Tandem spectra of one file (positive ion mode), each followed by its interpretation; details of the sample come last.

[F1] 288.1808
strong (>30%): 101.060 [C5H9O2+] 169.086 [C9H13O3+] 180.110
medium (5-30%): 95.086 [C7H11+] 97.065 [C6H9O+] 99.044 [C5H7O2+] 99.081 [C6H11O+] 109.065 [C7H9O+] 109.101 [C8H13+] 111.044 [C6H7O2+] 113.060 [C6H9O2+] 121.102 [C9H13+] 123.081 127.076 [C7H11O2+] 139.112 [C9H15O+] 167.108 [C10H15O2+] 170.089 179.107 [C11H15O2+] 185.118 [C10H17O3+] 226.181 [C13H24NO2+ (CH2O3 lost)] 227.129 [C12H19O4+ (C2H7NO lost)] 237.113
What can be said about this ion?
Ion C14H26NO5+, likely [M+NH4]+ of C14H22O5; structure open. (p = 0.75). tR 4.0 min.

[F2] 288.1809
strong (>30%): 101.060 [C5H9O2+] 169.086 [C9H13O3+]
medium (5-30%): 95.086 [C7H11+] 97.065 [C6H9O+] 99.044 [C5H7O2+] 109.065 [C7H9O+] 109.101 [C8H13+] 111.044 [C6H7O2+] 111.081 [C7H11O+] 115.075 [C6H11O2+] 121.102 [C9H13+] 123.080 123.117 [C9H15+] 127.075 [C7H11O2+] 139.112 [C9H15O+] 149.132 [C11H17+] 167.107 [C10H15O2+] 180.109 181.123 [C11H17O2+] 185.117 [C10H17O3+] 227.127 [C12H19O4+ (C2H7NO lost)] 237.112
Annotation?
Ion C14H26NO5+, likely [M+NH4]+ of C14H22O5; structure open. (p = 0.77). tR 4.1 min.

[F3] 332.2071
strong (>30%): 97.065 [C6H9O+] 99.044 [C5H7O2+] 101.060 [C5H9O2+] 109.065 [C7H9O+] 113.060 [C6H9O2+] 115.076 [C6H11O2+] 123.081 149.060 [C9H9O2+]
medium (5-30%): 55.055 [C4H7+] 59.050 [C3H7O+] 69.070 [C5H9+] 73.065 [C4H9O+] 79.055 [C6H7+] 81.070 [C6H9+] 93.070 [C7H9+] 95.085 [C7H11+] 111.044 [C6H7O2+] 111.081 [C7H11O+] 131.071 [C6H11O3+] 137.097 [C9H13O+] 150.063 169.086 [C9H13O3+]
Best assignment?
Ion C16H30NO6+, likely [M+NH4]+ of C16H26O6; structure open. (p = 0.88). tR 4.1 min.

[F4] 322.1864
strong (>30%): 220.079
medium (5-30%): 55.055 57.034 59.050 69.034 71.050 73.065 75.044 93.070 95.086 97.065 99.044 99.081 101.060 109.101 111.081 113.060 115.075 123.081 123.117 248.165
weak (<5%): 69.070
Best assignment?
Tentative composition C14H28NO7+. tR 4.1 min.

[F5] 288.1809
strong (>30%): 169.086 [C9H13O3+]
medium (5-30%): 97.065 [C6H9O+] 99.044 [C5H7O2+] 101.060 [C5H9O2+] 102.063 107.085 [C8H11+] 109.065 [C7H9O+] 109.101 [C8H13+] 111.044 [C6H7O2+] 111.081 [C7H11O+] 113.060 [C6H9O2+] 115.076 [C6H11O2+] 121.102 [C9H13+] 123.081 127.076 [C7H11O2+] 139.112 [C9H15O+] 157.123 [C9H17O2+] 167.107 [C10H15O2+] 185.118 [C10H17O3+] 219.103 227.128 [C12H19O4+ (C2H7NO lost)] 273.149
Annotation?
Ion C14H26NO5+, likely [M+NH4]+ of C14H22O5; structure open. (p = 0.76). tR 4.1 min.

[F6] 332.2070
strong (>30%): 149.060 [C9H9O2+]
medium (5-30%): 95.086 [C7H11+] 97.065 [C6H9O+] 99.044 [C5H7O2+] 101.060 [C5H9O2+] 123.081 137.097 [C9H13O+] 150.064 169.086 [C9H13O3+]
weak (<5%): 59.050 99.081 105.034 109.065 109.101 [C8H13+] 111.081 113.060 115.075 121.101 141.091 167.107 179.107 227.128
What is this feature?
Ion C16H30NO6+, likely [M+NH4]+ of C16H26O6; structure open. This scan alone may not settle the call. (p = 0.82). tR 4.1 min.

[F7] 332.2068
strong (>30%): 95.086 [C7H11+] 97.065 [C6H9O+] 99.045 [C5H7O2+] 101.060 [C5H9O2+] 109.065 [C7H9O+] 113.060 [C6H9O2+] 115.075 [C6H11O2+] 123.081 149.060 [C9H9O2+]
medium (5-30%): 57.034 [C3H5O+] 59.050 [C3H7O+] 69.070 [C5H9+] 71.050 [C4H7O+] 81.071 [C6H9+] 111.045 [C6H7O2+] 111.081 [C7H11O+] 131.071 [C6H11O3+] 137.097 [C9H13O+] 150.064 164.921 169.086 [C9H13O3+] 315.160
Best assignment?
Ion C16H30NO6+, likely [M+NH4]+ of C16H26O6; structure open. (p = 0.88). tR 4.2 min.

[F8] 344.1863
strong (>30%): 97.065 [C6H9O+] 99.044 [C5H7O2+] 317.194
medium (5-30%): 69.070 [C5H9+] 74.097 [C4H12N+] 95.085 [C7H11+] 99.081 [C6H11O+] 101.060 [C5H9O2+] 109.065 [C7H9O+] 109.101 [C8H13+] 111.044 [C6H7O2+] 111.080 [C7H11O+] 113.060 [C6H9O2+] 115.076 [C6H11O2+] 123.081 137.097 [C9H13O+] 141.091 [C8H13O2+] 149.060 [C9H9O2+] 217.086 [C13H13O3+] 241.122 259.132 318.197
Best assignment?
The ion is C20H26NO4+. This scan alone may not settle the call. (p = 0.96). tR 4.2 min.

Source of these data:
Organism: Homo sapiens
Acquired on: Q Exactive
Preparation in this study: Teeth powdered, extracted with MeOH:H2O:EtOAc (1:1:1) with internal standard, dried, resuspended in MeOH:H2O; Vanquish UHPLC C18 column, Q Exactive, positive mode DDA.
Treatment: peroxymonosulfate bleaching
Material: tooth crown (enamel and dentin)
Method: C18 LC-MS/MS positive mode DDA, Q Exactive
Study: phase 3 300 human teeth samples
